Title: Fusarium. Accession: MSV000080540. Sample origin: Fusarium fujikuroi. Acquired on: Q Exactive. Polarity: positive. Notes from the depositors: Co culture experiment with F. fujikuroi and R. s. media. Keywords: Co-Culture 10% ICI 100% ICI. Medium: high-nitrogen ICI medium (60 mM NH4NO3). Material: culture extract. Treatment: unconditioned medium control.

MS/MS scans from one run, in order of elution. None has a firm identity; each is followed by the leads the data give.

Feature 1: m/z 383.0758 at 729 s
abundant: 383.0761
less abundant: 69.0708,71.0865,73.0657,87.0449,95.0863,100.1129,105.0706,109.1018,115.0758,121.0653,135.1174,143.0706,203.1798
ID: Best ion formula, uncertain: C20H15O8+. Another ion of the same compound would help confirm this.

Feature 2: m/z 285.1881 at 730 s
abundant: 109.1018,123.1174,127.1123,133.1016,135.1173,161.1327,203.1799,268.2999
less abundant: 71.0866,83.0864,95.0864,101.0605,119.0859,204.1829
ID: By mass alone: 135.1173 C10H15+, 123.1174 C9H15+, 109.1018 C8H13+, 101.0605 C5H9O2+, 95.0864 C7H11+, 83.0864 C6H11+, 71.0866 C5H11+. No formula scored well. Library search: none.

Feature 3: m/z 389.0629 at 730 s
abundant: 143.0707,149.0237 [C8H5O3+],389.0634 [precursor]
less abundant: 57.0710 [C4H9+],71.0865 [C5H11+],73.0658 [C4H9O+],89.0606 [C4H9O2+],101.0605 [C5H9O2+],105.0705 [C8H9+],111.0445 [C6H7O2+],115.0758 [C6H11O2+],129.0556 [C6H9O3+],133.0864 [C6H13O3+],153.0545 [C8H9O3+]
ID: Ion C17H18KO8+, likely [M+K]+ of C17H18O8; structure open. This scan alone may not settle the call.
